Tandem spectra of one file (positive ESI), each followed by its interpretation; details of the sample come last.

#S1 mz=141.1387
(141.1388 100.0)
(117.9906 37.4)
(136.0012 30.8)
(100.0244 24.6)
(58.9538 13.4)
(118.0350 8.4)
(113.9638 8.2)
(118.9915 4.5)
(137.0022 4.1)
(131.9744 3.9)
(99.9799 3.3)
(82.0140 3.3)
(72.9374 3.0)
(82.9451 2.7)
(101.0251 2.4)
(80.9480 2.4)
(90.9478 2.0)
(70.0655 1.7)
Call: Tentative composition C8H17N2+. This ion alone may not settle the call. Some main peaks are unassigned, so the spectrum may be mixed. Retention time: 0.5 min.

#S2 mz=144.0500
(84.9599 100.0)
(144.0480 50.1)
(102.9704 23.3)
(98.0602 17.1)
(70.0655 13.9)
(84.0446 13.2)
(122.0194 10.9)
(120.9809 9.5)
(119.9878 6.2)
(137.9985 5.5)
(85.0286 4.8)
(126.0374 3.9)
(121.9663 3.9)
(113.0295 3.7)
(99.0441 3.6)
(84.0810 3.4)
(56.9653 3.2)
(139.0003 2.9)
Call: Low-mass fragments fit 70.0655 C4H8N+. Retention time: 0.5 min.

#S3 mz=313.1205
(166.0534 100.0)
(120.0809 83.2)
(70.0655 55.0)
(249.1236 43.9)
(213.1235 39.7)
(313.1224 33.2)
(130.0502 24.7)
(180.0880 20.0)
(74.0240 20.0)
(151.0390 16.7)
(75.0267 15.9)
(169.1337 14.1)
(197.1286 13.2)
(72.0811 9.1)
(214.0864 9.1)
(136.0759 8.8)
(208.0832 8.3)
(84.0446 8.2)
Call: Low-mass fragments fit 130.0502 C5H8NO3+, 120.0809 C8H10N+, 84.0446 C4H6NO+, 74.0240 C2H4NO2+, 72.0811 C4H10N+, 70.0655 C4H8N+. Commonly read as 120.0809 (phenylalanine immonium), 70.0655 (proline immonium), though other structures fit. Tentative formulas, best first: C14H21N2O4S+ (score 0.11, explains 95%). Retention time: 0.5 min.

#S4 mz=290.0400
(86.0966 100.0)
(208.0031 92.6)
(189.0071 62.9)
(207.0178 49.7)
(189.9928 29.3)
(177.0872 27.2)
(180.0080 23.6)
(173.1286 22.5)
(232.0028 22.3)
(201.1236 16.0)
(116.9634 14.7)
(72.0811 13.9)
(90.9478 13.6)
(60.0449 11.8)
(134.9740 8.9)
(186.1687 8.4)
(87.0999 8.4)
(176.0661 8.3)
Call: Low-mass fragments fit 86.0966 C5H12N+, 72.0811 C4H10N+, 60.0449 C2H6NO+. Commonly read as 86.0966 (leucine or isoleucine immonium), though other structures fit. Retention time: 0.6 min.

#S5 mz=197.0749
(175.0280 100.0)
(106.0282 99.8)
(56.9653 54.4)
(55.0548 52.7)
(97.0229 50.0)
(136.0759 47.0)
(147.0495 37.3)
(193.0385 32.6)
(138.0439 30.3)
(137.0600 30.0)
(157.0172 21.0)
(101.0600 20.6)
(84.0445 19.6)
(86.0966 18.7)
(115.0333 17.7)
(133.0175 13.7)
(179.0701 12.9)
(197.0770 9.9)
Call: Low-mass fragments fit 84.0445 C4H6NO+, 55.0548 C4H7+. Commonly read as 84.0445 (glutamate or glutamine fragment), though other structures fit. Retention time: 0.6 min.

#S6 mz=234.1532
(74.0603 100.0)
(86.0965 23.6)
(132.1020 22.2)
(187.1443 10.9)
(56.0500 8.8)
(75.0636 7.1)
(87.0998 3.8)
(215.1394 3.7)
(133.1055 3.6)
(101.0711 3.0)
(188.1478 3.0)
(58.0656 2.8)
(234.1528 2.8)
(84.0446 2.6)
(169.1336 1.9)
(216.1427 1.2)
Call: Tentatively Ile-Thr, CCC(C)C(N)C(=O)NC(C(=O)O)C(C)O or a related isomer (C10H20N2O4, [M+H]+). Likely class: Carboxylic acids and derivatives. The selected precursor is its M+1 isotope peak. Retention time: 0.6 min.

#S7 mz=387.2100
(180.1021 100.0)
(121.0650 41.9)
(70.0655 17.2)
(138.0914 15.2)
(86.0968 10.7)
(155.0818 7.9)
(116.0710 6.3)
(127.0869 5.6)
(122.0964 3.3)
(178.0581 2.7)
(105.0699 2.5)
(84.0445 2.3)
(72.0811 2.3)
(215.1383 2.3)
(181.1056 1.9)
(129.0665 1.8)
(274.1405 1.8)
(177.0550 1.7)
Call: Low-mass fragments fit 116.0710 C5H10NO2+, 86.0968 C5H12N+, 70.0655 C4H8N+. Commonly read as 70.0655 (proline immonium), though other structures fit. Retention time: 0.7 min.

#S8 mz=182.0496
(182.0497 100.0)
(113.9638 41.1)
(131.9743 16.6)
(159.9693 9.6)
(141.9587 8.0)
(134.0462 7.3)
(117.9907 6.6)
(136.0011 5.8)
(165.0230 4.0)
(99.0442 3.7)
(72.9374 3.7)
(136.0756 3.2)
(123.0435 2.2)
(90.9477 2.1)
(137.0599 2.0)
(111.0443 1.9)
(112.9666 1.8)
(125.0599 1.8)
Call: Likely iron adduct ion: FeC7H14N2+. Retention time: 0.7 min.

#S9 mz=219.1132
(160.0760 100.0) (C10H10NO+ (loss of C2H5NO))
(190.9535 19.3)
(172.9428 18.6)
(120.0808 10.0) (C8H10N+ (loss of C4H5NO2))
(86.0966 8.7)
(101.0599 6.7) (C5H9O2+ (loss of C7H6N2))
(219.1124 6.1) (precursor)
(60.0449 5.8) (C2H6NO+ (loss of C10H9NO))
(202.0866 4.9) (C12H12NO2+ (loss of NH3))
(154.9323 4.7)
(56.9654 4.4)
(72.0812 4.3) (C4H10N+ (loss of C8H5NO2))
(195.9593 4.3)
(86.0604 3.9)
(118.0865 3.9)
(87.0442 3.5)
(76.0760 2.3)
(161.0797 2.2)
Call: Tentatively N-Acetylserotonin, CC(=O)NCCc1c[nH]c2ccc(O)cc12 or a related isomer (C12H14N2O2, [M+H]+). Likely class: Indoles and derivatives. Retention time: 1.0 min.
Candidates for C12H14N2O2 [M+H]+, with the chance of each: N-Acetylserotonin, CC(=O)NCCc1c[nH]c2ccc(O)cc12 25%; none of these 75%

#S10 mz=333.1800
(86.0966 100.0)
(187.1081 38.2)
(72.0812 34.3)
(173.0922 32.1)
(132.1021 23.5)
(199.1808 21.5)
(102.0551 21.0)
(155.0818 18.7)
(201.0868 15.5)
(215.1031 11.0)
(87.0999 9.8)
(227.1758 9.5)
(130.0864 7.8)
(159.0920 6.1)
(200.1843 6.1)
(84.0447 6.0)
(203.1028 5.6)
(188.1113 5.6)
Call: Low-mass fragments fit 159.0920 C10H11N2+, 102.0551 C4H8NO2+, 86.0966 C5H12N+, 84.0447 C4H6NO+, 72.0812 C4H10N+. Commonly read as 86.0966 (leucine or isoleucine immonium), though other structures fit. Tentative formulas, best first: C18H25N2O4+ (score 0.15, explains 90%). Retention time: 1.0 min.

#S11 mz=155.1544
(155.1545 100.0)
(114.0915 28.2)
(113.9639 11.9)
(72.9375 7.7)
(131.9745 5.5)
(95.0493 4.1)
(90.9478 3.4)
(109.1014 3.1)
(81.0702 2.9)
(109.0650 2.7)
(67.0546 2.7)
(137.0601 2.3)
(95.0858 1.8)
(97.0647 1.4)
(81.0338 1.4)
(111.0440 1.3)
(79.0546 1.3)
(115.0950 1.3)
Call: Low-mass fragments fit 109.1014 C8H13+, 95.0858 C7H11+, 81.0702 C6H9+, 67.0546 C5H7+. Retention time: 1.1 min.

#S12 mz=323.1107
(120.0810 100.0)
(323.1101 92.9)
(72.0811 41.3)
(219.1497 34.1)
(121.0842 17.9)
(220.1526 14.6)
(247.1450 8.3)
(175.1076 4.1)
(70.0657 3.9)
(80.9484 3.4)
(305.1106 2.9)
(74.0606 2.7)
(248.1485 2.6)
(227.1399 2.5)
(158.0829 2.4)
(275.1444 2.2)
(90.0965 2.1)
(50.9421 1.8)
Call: Low-mass fragments fit 120.0810 C8H10N+, 72.0811 C4H10N+. Commonly read as 120.0810 (phenylalanine immonium), though other structures fit. Retention time: 1.1 min.

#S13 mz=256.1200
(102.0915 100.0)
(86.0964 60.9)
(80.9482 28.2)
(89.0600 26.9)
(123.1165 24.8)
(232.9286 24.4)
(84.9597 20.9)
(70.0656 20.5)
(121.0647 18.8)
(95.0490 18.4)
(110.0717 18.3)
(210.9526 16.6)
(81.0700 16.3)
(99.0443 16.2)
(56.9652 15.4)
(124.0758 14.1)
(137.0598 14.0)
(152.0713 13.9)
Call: Low-mass fragments fit 152.0713 C8H10NO2+, 123.1165 C9H15+, 89.0600 C4H9O2+, 86.0964 C5H12N+, 81.0700 C6H9+, 70.0656 C4H8N+. Commonly read as 89.0600 (polyethylene glycol unit), 86.0964 (leucine or isoleucine immonium), 70.0656 (proline immonium), though other structures fit. Tentative formulas, best first: C9H22NO5S+ (score 0.11, explains 72%). Retention time: 1.4 min.

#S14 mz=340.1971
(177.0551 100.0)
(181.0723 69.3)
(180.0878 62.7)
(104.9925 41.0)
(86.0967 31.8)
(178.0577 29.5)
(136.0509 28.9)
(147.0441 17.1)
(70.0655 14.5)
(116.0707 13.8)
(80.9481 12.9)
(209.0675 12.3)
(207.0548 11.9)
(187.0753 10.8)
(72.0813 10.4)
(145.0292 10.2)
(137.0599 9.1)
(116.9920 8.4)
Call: Low-mass fragments fit 116.0707 C5H10NO2+, 86.0967 C5H12N+, 72.0813 C4H10N+, 70.0655 C4H8N+. Commonly read as 86.0967 (leucine or isoleucine immonium), though other structures fit. Retention time: 1.4 min.

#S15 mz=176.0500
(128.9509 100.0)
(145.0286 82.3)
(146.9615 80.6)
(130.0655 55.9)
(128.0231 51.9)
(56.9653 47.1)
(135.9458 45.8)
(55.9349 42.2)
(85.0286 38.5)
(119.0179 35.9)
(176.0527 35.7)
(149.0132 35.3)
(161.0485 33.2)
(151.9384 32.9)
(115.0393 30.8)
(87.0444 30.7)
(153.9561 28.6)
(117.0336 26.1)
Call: Likely iron adduct ion: FeC6H16O2+. Retention time: 1.5 min.

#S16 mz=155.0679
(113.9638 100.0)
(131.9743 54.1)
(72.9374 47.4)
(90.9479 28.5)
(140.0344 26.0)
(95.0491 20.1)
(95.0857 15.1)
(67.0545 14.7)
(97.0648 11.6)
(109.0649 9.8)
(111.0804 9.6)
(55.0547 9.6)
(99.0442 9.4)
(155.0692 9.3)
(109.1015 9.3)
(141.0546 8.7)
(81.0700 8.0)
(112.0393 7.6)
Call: Tentative composition C6H12NaO3+. This ion alone may not settle the call. Some main peaks are unassigned, so the spectrum may be mixed. Retention time: 1.5 min.

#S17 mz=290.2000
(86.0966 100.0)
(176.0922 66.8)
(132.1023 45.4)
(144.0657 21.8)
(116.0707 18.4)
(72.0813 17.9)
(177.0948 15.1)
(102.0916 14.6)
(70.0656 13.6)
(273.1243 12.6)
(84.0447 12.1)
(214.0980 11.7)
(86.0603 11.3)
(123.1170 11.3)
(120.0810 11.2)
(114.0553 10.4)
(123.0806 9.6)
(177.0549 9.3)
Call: Low-mass fragments fit 123.1170 C9H15+, 86.0966 C5H12N+, 86.0603 C4H8NO+, 84.0447 C4H6NO+, 72.0813 C4H10N+, 70.0656 C4H8N+. Commonly read as 86.0966 (leucine or isoleucine immonium), though other structures fit. Retention time: 1.8 min.

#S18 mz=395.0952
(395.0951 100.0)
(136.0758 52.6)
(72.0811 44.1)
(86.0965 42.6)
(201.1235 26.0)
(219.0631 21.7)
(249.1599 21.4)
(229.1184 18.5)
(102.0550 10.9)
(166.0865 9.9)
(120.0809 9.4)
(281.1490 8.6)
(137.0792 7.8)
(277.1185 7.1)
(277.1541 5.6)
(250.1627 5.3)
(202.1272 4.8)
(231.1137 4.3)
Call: Mass differences fit C6H8O6 to 219.0631. Low-mass fragments fit 120.0809 C8H10N+, 102.0550 C4H8NO2+, 86.0965 C5H12N+, 72.0811 C4H10N+. Commonly read as 120.0809 (phenylalanine immonium), 86.0965 (leucine or isoleucine immonium), though other structures fit. Retention time: 1.9 min.

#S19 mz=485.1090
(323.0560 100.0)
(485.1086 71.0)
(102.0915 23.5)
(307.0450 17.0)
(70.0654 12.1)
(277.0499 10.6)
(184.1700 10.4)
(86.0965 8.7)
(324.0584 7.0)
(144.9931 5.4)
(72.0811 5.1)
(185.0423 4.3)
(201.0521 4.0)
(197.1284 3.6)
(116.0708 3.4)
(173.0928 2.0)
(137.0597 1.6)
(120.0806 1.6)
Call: Mass differences fit C6H10O5 to 323.0560. Low-mass fragments fit 86.0965 C5H12N+, 72.0811 C4H10N+, 70.0654 C4H8N+. Retention time: 1.9 min.

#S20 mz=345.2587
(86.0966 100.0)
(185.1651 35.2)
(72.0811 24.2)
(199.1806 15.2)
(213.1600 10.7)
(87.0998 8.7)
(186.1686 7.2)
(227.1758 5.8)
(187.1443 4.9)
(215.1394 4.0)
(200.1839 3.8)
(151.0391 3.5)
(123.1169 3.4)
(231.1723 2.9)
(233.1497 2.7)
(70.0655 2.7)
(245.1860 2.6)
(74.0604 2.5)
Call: Low-mass fragments fit 86.0966 C5H12N+, 72.0811 C4H10N+. Commonly read as 86.0966 (leucine or isoleucine immonium), though other structures fit. Retention time: 2.0 min.

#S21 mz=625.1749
(625.1748 100.0) (precursor)
(379.1007 90.3)
(287.0735 49.7) (C10H16NaO8+)
(361.0902 31.3)
(167.0314 28.1) (C6H8NaO4+)
(177.0544 15.3) (C10H9O3+)
(89.0596 12.3) (C4H9O2+)
(87.0441 12.1) (C4H7O2+)
(317.0652 11.3)
(103.0392 9.6) (C4H7O3+)
(380.1035 8.7)
(85.0287 8.4) (C4H5O2+)
(151.0388 8.1) (C8H7O3+)
(86.0966 7.7)
(85.0651 4.3) (C5H9O+)
(70.0655 3.7)
(133.0861 3.6)
(57.0705 3.5)
Call: C26H34NaO16+; most likely C26H34O16 as [M+Na]+. No structure assigned. Likely class: Cinnamic acids and derivatives. Retention time: 2.1 min.

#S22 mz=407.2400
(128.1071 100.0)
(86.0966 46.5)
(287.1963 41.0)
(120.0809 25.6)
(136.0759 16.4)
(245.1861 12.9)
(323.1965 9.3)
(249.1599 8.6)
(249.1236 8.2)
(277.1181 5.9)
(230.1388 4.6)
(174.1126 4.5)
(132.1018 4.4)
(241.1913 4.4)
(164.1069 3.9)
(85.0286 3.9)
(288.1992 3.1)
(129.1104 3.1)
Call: Mass differences fit C6H10O5 to 245.1861. Low-mass fragments fit 120.0809 C8H10N+, 86.0966 C5H12N+. Commonly read as 120.0809 (phenylalanine immonium), 86.0966 (leucine or isoleucine immonium), though other structures fit. Retention time: 2.2 min.

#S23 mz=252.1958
(207.1380 100.0) (C13H19O2+ (loss of C2H7N))
(252.1954 79.3) (precursor)
(151.0756 53.0) (C9H11O2+ (loss of C6H15N))
(93.0699 40.9) (C7H9+ (loss of C8H17NO2))
(175.1118 40.1) (C12H15O+ (loss of C3H11NO))
(133.1015 37.8) (C10H13+ (loss of C5H13NO2))
(105.0700 36.1) (C8H9+ (loss of C7H17NO2))
(81.0701 35.5) (C6H9+ (loss of C9H17NO2))
(58.0657 32.9) (C3H8N+ (loss of C12H18O2))
(107.0856 32.0) (C8H11+ (loss of C7H15NO2))
(95.0857 27.7) (C7H11+ (loss of C8H15NO2))
(85.0651 26.2) (C5H9O+ (loss of C10H17NO))
(100.1123 25.7) (C6H14N+ (loss of C9H12O2))
(109.0651 25.0) (C7H9O+ (loss of C8H17NO))
(67.0548 24.8) (C5H7+ (loss of C10H19NO2))
(123.0807 24.8) (C8H11O+ (loss of C7H15NO))
(119.0857 24.6) (C9H11+ (loss of C6H15NO2))
(189.1278 24.4) (C13H17O+ (loss of C2H9NO))
Call: Tentative composition C15H26NO2+. Retention time: 2.3 min.

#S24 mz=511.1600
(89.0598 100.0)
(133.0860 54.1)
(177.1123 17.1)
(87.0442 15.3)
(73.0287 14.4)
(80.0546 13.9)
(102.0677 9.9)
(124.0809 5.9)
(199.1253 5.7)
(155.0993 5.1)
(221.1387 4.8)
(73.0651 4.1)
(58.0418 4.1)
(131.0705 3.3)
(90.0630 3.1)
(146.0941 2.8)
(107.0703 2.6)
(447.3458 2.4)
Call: Low-mass fragments fit 89.0598 C4H9O2+, 87.0442 C4H7O2+, 73.0287 C3H5O2+. Commonly read as 89.0598 (polyethylene glycol unit), though other structures fit. Retention time: 2.4 min.

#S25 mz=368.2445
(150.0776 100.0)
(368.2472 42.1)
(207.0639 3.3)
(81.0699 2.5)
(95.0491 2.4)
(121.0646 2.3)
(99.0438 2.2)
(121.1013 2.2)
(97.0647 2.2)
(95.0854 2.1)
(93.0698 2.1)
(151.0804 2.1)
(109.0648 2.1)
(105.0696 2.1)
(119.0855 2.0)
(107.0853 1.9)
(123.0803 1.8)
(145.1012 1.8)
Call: Tentative composition C20H34NO5+. This scan alone may not settle the call. Some main peaks are unassigned, so the spectrum may be mixed. Retention time: 2.5 min.

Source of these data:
Source given for the study: environmental samples
Mass spectrometer: Q Exactive
Preparation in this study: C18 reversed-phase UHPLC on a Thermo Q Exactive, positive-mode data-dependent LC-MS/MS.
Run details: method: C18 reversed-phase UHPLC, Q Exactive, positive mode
Study: EMP 500 Metabolomics
Repository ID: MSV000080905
